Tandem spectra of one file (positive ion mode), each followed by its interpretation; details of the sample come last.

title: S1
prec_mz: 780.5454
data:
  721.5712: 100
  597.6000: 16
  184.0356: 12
Ion formula probably C42H80NNaO8P+. A better scan would help confirm this. Some main peaks are unassigned, so the spectrum may be mixed. RT 3246 s.

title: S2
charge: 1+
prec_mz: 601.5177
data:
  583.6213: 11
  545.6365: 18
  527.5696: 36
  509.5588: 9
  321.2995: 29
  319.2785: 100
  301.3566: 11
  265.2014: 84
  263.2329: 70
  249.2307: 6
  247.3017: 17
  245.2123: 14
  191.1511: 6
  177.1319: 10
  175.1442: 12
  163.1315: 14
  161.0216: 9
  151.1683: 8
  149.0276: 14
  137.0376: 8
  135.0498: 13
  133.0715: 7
Ion formula probably C39H69O4+. RT 3269 s.

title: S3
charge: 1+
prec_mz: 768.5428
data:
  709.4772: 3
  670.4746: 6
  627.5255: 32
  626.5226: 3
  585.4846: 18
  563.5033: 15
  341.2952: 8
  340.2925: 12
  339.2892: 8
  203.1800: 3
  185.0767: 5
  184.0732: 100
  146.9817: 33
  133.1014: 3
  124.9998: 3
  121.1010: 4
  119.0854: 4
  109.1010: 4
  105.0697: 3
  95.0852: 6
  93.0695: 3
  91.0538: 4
Ion formula probably C43H77NO8P+. The selected precursor is its M+2 isotope peak. RT 3244 s.

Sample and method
Sample origin: Homo sapiens
Mass spectrometer: LTQ Orbitrap Velos
Study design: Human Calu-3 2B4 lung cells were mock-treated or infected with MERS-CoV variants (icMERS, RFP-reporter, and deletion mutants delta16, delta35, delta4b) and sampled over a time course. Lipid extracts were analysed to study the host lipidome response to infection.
Run details: method: lipidomics, positive mode; time: 3 hours; treatment: MERS-CoV delta16 mutant infection; material: Calu-3 2B4 cells
Title: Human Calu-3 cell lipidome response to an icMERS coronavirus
